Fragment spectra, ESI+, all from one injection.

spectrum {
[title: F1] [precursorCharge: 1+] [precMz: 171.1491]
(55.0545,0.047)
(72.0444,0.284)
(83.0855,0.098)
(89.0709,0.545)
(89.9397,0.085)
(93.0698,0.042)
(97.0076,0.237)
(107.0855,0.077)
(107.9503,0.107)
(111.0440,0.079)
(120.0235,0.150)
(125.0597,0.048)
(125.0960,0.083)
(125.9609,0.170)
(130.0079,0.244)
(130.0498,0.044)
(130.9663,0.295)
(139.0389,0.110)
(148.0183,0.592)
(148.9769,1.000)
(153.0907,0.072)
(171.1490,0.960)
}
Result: Tentative composition C9H19N2O+. Much of the strong signal is not assigned to this ion. RT 109 s.

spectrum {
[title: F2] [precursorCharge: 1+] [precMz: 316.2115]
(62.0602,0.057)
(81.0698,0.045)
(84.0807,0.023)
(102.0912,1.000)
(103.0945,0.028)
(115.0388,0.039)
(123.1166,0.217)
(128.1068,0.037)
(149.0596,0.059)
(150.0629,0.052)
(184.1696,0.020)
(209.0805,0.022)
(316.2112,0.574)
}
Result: Ion C16H30NO5+, likely [M+H]+ of C16H29NO5; structure open. Likely class: Fatty Acyls. RT 114 s.
Annotated peaks: m/z 62.0602 C2H8NO+; m/z 81.0698 C6H9+; m/z 102.0912 C5H12NO+; m/z 123.1166 C9H15+; m/z 149.0596 C9H9O2+; m/z 316.2112 C16H30NO5+ precursor
Chance of each structure for C16H29NO5 [M+H]+: 11% COC(=O)CCC(=O)OCCN1C(C)(C)CC(O)CC1(C)C; 3% CC1(C)CC(OC(=O)CCCC(=O)O)CC(C)(C)N1CCO (in silico); 3% COC(=O)CCC(=O)OC1CC(C)(C)N(CCO)C(C)(C)C1 (in silico); 83% none of these

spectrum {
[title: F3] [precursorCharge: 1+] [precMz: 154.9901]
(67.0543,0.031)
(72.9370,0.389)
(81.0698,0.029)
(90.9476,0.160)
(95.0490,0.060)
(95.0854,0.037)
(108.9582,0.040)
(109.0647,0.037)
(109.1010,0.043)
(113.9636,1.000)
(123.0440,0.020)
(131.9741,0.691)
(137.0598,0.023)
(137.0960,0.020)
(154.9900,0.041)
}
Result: Likely inorganic or metal-containing ion. RT 114 s.

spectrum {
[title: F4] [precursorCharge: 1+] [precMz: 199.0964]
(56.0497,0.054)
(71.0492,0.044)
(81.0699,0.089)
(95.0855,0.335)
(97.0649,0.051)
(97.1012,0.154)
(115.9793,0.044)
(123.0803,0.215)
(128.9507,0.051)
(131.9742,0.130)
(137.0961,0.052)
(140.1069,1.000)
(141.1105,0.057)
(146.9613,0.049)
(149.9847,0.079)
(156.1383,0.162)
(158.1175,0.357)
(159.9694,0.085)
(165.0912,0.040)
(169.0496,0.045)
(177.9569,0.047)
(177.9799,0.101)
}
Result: Tentative composition C10H15O4+. Much of the strong signal is not assigned to this ion. RT 110 s.

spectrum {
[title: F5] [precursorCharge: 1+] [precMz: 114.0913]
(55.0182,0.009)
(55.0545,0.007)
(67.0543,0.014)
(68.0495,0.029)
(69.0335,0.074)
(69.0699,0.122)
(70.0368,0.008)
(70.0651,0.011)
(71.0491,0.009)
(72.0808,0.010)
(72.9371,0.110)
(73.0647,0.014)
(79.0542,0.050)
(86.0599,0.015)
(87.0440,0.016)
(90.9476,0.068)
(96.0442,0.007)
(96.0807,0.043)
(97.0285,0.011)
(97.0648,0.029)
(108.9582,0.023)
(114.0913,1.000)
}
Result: Ion C6H12NO+, likely [M+H]+ of C6H11NO; structure open. RT 110 s.
Annotated peaks: m/z 55.0182 C3H3O+ loss of C3H9N; m/z 55.0545 C4H7+ loss of C2H5NO; m/z 67.0543 C5H7+ loss of CH5NO; m/z 68.0495 C4H6N+ loss of C2H6O; m/z 69.0335 C4H5O+ loss of C2H7N; m/z 69.0699 C5H9+ loss of CH3NO; m/z 70.0651 C4H8N+ loss of C2H4O; m/z 71.0491 C4H7O+ loss of C2H5N; m/z 72.0808 C4H10N+ loss of C2H2O; m/z 73.0647 C4H9O+ loss of C2H3N; m/z 79.0542 C6H7+ loss of H2O + NH3; m/z 86.0599 C4H8NO+ loss of C2H4; m/z 96.0807 C6H10N+ loss of H2O; m/z 97.0648 C6H9O+ loss of NH3; m/z 114.0913 C6H12NO+ precursor
Chance of each structure for C6H11NO [M+H]+: 25% Caprolactam, OC1=NCCCCC1; 5% 3-iminohexan-2-one, CCCC(=N)C(C)=O; 70% none of these

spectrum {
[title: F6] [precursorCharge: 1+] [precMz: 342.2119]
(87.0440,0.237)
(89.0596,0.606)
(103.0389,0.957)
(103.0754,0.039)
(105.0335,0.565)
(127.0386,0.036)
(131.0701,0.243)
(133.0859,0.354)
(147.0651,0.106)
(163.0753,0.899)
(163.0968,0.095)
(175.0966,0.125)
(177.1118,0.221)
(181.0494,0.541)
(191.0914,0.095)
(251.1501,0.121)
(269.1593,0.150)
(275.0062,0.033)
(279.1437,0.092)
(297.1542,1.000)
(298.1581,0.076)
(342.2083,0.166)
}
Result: Ion C14H32NO8+, likely [M+NH4]+ of C14H28O8; structure open. RT 109 s.
Annotated peaks: m/z 87.0440 C4H7O2+; m/z 89.0596 C4H9O2+; m/z 103.0389 C4H7O3+; m/z 105.0335 C7H5O+; m/z 131.0701 C6H11O3+; m/z 133.0859 C6H13O3+; m/z 147.0651 C6H11O4+; m/z 163.0753 C10H11O2+; m/z 163.0968 C7H15O4+; m/z 175.0966 C8H15O4+; m/z 177.1118 C8H17O4+; m/z 181.0494 C9H9O4+; m/z 269.1593 C11H25O7+ loss of C3H7NO; m/z 279.1437 C12H23O7+ loss of C2H9NO; m/z 297.1542 C12H25O8+ loss of C2H7N; m/z 342.2083 C14H32NO8+ precursor
Chance of each structure for C14H28O8 [M+NH4]+: 12% CCOC(=O)COCCOCCOCCOCCOCCO; 88% none of these

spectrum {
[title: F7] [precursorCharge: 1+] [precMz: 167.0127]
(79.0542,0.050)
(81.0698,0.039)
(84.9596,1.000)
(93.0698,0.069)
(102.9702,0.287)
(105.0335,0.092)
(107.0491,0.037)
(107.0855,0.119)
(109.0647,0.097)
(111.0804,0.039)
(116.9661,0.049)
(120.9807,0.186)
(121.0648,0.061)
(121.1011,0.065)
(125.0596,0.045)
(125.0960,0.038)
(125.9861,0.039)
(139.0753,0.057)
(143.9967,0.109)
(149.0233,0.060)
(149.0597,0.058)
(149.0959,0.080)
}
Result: Likely inorganic or metal-containing ion. A better scan would help confirm this. RT 110 s.

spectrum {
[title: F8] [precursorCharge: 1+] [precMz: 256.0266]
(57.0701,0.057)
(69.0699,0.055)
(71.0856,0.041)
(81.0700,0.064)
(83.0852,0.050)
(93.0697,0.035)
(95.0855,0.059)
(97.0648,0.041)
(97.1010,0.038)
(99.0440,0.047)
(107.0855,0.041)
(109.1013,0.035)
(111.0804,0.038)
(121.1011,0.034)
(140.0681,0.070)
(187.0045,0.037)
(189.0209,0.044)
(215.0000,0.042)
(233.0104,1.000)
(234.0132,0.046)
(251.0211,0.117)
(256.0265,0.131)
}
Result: Likely iron adduct ion: FeC9H14NO4+. RT 111 s.

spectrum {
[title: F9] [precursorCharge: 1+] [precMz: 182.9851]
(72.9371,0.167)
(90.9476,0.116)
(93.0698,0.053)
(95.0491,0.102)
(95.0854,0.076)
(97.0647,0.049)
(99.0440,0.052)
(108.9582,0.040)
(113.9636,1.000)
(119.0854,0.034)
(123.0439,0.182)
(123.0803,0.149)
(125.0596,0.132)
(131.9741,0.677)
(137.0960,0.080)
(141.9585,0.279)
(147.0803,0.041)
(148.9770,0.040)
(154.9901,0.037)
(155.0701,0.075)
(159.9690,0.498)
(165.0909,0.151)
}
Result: Likely iron adduct ion: FeC5H7N2O2+. A better scan would help confirm this. RT 110 s.

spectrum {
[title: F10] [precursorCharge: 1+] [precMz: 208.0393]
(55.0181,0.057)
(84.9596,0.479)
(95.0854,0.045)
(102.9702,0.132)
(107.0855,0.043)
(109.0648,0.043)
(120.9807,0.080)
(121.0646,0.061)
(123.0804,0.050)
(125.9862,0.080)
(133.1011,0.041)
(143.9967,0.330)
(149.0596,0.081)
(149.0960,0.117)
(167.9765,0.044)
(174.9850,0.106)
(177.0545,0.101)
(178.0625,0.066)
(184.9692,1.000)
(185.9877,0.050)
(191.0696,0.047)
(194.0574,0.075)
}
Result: Low-mass fragments fit 55.0181 C3H3O+. RT 113 s.

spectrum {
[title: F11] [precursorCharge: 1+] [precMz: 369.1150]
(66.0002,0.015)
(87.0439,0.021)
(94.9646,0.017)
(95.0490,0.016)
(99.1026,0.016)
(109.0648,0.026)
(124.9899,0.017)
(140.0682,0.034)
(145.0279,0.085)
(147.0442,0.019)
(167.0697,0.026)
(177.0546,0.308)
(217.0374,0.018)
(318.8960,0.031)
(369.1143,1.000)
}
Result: Tentative composition C15H22NaO9+. RT 108 s.
Annotated peaks: m/z 87.0439 C4H7O2+; m/z 95.0490 C6H7O+; m/z 109.0648 C7H9O+; m/z 145.0279 C9H5O2+; m/z 147.0442 C9H7O2+; m/z 167.0697 C9H11O3+; m/z 177.0546 C10H9O3+; m/z 369.1143 C15H22NaO9+ precursor

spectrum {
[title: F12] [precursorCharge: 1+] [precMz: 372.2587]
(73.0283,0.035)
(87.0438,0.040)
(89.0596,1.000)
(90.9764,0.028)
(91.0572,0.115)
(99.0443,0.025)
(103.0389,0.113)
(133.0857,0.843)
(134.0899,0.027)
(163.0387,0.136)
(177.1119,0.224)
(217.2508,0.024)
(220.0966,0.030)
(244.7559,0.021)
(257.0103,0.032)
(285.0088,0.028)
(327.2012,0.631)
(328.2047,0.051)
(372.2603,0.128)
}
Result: Ion C16H38NO8+, likely [M+NH4]+ of C16H34O8; structure open. Likely class: Organooxygen compounds. RT 114 s.
Annotated peaks: m/z 87.0438 C4H7O2+; m/z 89.0596 C4H9O2+; m/z 103.0389 C4H7O3+; m/z 133.0857 C6H13O3+; m/z 177.1119 C8H17O4+; m/z 327.2012 C14H31O8+ loss of C2H7N; m/z 372.2603 C16H38NO8+ precursor
Chance of each structure for C16H34O8 [M+NH4]+: 30% CCOCCOCCOCCOCCOCCOCCOCCO; 5% CCC(O)COCCOCCOCCOCCOCCOCCO; 65% none of these

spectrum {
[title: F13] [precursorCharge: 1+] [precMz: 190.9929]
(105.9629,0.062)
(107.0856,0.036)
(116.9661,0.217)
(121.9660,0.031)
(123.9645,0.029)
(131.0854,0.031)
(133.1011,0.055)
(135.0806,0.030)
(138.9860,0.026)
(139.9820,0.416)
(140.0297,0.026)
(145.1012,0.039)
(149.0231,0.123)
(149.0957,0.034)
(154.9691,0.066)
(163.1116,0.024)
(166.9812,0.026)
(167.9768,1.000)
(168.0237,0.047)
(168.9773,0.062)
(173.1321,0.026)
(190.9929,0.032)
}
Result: Likely inorganic or metal-containing ion. RT 116 s.

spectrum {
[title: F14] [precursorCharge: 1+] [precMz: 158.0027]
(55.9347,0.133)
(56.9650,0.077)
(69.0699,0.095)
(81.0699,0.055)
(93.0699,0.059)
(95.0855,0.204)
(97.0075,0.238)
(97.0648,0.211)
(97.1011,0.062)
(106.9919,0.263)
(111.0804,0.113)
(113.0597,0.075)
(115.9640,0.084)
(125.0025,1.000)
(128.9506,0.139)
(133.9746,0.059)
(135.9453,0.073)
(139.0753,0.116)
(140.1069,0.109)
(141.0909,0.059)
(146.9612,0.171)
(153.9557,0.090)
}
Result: Unknown. RT 113 s.

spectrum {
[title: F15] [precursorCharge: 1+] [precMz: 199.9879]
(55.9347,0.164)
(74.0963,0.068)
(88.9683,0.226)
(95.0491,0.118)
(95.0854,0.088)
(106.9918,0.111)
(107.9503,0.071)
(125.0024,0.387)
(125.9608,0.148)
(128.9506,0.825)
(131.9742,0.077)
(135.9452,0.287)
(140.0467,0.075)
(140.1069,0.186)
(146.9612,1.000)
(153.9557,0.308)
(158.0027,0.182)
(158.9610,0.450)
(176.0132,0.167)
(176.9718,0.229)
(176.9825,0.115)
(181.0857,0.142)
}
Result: Likely iron adduct ion: FeC5H8N2O3+. RT 111 s.

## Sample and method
Source given for the study: built environment
MS platform: Q Exactive
Study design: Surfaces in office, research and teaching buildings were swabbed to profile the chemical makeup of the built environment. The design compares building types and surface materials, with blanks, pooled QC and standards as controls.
Setting: research building
Material: plastic surface swab
Extract: 50% ethanol
Method: C18 positive ESI Q Exactive Plus
Surface location: elevator_floorButton
Data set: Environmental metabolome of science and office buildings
